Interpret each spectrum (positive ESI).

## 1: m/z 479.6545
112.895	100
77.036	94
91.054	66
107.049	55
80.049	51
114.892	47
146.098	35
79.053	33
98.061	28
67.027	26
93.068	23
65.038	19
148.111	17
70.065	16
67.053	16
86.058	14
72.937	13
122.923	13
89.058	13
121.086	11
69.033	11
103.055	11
Small ions: 121.086 C5H13O3+, 107.049 C7H7O+, 103.055 C8H7+, 70.065 C4H8N+. Commonly read as 70.065 (proline immonium), though other structures fit. Retention 2.9 min.

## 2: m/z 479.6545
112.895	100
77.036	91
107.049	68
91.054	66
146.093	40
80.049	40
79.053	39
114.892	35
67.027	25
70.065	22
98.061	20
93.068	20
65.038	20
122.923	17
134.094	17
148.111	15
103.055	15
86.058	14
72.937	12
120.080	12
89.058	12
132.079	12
Small ions: 107.049 C7H7O+, 103.055 C8H7+, 70.065 C4H8N+. Commonly read as 70.065 (proline immonium), though other structures fit. Retention 2.9 min.

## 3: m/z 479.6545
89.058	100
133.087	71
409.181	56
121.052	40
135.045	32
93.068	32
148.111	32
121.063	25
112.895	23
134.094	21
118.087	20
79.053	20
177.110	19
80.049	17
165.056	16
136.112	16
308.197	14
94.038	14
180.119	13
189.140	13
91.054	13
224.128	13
Small ions: 136.112 C9H14N+. Retention 2.9 min.

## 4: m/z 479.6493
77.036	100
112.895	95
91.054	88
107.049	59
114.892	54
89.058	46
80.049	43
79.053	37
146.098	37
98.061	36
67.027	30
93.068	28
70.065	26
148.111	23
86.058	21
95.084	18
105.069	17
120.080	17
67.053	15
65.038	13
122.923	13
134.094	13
Small ions: 107.049 C7H7O+, 70.065 C4H8N+. Commonly read as 70.065 (proline immonium), though other structures fit. Retention 2.9 min.

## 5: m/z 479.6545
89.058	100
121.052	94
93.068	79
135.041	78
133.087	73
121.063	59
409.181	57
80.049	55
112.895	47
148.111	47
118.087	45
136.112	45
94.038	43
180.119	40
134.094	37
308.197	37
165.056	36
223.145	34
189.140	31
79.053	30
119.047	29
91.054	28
Small ions: 136.112 C9H14N+. Retention 3.0 min.

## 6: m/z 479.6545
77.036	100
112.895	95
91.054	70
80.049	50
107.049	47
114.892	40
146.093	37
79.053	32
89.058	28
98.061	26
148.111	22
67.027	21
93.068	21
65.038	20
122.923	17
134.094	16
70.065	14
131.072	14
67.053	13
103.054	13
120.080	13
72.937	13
Small ions: 107.049 C7H7O+, 103.054 C8H7+, 70.065 C4H8N+. Retention 2.9 min.

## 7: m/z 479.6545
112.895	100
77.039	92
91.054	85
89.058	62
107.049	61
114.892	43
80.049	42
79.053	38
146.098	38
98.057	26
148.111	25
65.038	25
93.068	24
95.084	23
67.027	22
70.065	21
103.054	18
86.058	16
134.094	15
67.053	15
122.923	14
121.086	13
Small ions: 121.086 C5H13O3+, 107.049 C7H7O+, 103.054 C8H7+, 70.065 C4H8N+. Commonly read as 70.065 (proline immonium), though other structures fit. Retention 2.9 min.

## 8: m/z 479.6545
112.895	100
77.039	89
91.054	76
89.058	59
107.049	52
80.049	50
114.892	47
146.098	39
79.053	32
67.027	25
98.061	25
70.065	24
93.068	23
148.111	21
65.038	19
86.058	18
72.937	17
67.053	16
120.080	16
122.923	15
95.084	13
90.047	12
Small ions: 107.049 C7H7O+, 70.065 C4H8N+. Commonly read as 70.065 (proline immonium), though other structures fit. Retention 2.9 min.

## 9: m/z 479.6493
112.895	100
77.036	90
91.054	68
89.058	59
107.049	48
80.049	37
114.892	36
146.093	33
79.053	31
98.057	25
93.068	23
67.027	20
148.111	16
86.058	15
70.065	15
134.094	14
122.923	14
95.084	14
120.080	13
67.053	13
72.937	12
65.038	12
Small ions: 107.049 C7H7O+, 70.065 C4H8N+. Retention 2.9 min.

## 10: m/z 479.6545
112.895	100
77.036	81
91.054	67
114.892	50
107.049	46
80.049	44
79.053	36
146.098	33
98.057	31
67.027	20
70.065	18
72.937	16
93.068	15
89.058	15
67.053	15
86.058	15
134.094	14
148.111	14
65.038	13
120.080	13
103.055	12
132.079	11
Small ions: 107.049 C7H7O+, 103.055 C8H7+, 70.065 C4H8N+. Commonly read as 70.065 (proline immonium), though other structures fit. Retention 2.9 min.

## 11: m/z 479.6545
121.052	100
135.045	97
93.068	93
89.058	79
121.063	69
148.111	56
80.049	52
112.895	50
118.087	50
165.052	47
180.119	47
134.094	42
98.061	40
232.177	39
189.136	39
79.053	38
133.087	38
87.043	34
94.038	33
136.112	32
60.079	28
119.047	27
Small ions: 136.112 C9H14N+. Retention 2.9 min.

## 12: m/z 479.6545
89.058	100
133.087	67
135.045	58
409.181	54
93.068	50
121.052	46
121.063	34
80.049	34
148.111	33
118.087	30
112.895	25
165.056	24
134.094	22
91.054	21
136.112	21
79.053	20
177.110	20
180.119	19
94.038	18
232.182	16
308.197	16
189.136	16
Small ions: 136.112 C9H14N+. Retention 3.0 min.

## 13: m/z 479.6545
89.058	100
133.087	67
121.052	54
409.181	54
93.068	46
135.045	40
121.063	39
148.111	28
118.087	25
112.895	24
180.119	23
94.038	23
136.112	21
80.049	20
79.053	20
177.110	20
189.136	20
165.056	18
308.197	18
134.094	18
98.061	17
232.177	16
Small ions: 136.112 C9H14N+. Retention 2.9 min.

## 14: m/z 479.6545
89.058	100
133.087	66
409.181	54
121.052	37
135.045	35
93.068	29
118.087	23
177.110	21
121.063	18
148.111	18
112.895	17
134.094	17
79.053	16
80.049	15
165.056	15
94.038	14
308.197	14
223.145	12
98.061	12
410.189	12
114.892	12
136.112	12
Small ions: 136.112 C9H14N+. Retention 2.9 min.

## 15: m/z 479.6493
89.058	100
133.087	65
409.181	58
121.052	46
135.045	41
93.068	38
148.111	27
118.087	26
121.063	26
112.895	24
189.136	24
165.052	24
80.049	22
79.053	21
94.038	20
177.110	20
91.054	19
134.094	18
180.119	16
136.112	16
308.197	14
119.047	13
Small ions: 136.112 C9H14N+. Retention 3.0 min.

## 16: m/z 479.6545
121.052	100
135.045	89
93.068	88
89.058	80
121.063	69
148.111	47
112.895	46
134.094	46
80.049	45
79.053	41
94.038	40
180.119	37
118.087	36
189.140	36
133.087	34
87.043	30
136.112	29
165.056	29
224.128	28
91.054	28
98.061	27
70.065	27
Small ions: 136.112 C9H14N+, 70.065 C4H8N+. Commonly read as 70.065 (proline immonium), though other structures fit. Retention 2.9 min.

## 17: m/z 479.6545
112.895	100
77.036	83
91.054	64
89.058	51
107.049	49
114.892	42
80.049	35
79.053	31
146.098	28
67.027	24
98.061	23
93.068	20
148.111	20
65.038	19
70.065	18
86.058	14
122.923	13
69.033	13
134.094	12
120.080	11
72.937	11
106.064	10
Small ions: 107.049 C7H7O+, 70.065 C4H8N+. Commonly read as 70.065 (proline immonium), though other structures fit. Retention 2.9 min.

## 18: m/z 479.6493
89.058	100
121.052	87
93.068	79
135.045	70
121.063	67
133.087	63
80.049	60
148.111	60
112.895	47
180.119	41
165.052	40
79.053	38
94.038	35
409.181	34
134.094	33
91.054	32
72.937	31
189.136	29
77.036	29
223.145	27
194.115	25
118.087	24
No annotation. Retention 2.9 min.

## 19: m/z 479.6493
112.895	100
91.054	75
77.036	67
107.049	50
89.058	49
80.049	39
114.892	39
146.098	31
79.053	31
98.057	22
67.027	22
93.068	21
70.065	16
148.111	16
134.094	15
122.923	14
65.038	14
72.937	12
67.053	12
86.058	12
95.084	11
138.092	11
Small ions: 107.049 C7H7O+, 70.065 C4H8N+. Commonly read as 70.065 (proline immonium), though other structures fit. Retention 3.0 min.

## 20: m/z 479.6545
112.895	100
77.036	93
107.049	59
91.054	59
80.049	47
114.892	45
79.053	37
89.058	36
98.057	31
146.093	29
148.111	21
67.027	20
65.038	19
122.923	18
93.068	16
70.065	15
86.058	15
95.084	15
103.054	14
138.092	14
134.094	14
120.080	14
Small ions: 107.049 C7H7O+, 103.054 C8H7+, 70.065 C4H8N+. Commonly read as 70.065 (proline immonium), though other structures fit. Retention 3.0 min.

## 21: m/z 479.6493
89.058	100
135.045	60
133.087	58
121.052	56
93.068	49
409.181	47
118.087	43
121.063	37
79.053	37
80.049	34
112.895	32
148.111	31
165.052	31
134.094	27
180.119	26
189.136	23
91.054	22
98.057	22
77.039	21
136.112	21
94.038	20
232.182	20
Small ions: 136.112 C9H14N+. Retention 2.9 min.

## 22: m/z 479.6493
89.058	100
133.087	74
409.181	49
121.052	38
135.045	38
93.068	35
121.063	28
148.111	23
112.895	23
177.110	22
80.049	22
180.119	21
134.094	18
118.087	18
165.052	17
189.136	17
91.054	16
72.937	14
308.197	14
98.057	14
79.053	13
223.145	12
No annotation. Retention 2.9 min.

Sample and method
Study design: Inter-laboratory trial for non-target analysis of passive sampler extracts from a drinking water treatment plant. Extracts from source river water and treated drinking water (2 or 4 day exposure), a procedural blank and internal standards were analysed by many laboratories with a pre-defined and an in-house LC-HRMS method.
Run type: blank
Method: in-house method, reversed-phase LC-HRMS
Tags: Network
Accession: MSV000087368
